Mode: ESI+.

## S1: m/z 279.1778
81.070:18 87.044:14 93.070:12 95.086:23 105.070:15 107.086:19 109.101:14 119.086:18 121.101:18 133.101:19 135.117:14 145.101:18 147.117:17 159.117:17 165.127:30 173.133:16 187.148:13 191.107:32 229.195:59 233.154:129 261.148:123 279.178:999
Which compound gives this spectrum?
By mass alone: 165.127 C11H17O+, 107.086 C8H11+, 95.086 C7H11+. RT 10.0 min.

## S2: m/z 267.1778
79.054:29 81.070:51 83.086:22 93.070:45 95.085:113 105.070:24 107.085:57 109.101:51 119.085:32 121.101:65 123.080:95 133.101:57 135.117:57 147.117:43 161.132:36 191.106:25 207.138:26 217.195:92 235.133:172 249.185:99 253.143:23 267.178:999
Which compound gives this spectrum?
Main product ions: 217.195 C16H25+, 123.080 C8H11O+, 95.085 C7H11+. Best ion formula, uncertain: C16H27OS+. RT 10.0 min.

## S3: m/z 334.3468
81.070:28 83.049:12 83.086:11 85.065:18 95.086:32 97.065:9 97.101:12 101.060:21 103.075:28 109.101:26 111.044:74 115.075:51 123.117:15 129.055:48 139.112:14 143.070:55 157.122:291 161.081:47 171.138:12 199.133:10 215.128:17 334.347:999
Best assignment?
By mass alone: 129.055 C6H9O3+, 115.075 C6H11O2+, 111.044 C6H7O2+. RT 10.1 min.

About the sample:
Source given for the study: environmental samples
Acquired on: Q Exactive
Preparation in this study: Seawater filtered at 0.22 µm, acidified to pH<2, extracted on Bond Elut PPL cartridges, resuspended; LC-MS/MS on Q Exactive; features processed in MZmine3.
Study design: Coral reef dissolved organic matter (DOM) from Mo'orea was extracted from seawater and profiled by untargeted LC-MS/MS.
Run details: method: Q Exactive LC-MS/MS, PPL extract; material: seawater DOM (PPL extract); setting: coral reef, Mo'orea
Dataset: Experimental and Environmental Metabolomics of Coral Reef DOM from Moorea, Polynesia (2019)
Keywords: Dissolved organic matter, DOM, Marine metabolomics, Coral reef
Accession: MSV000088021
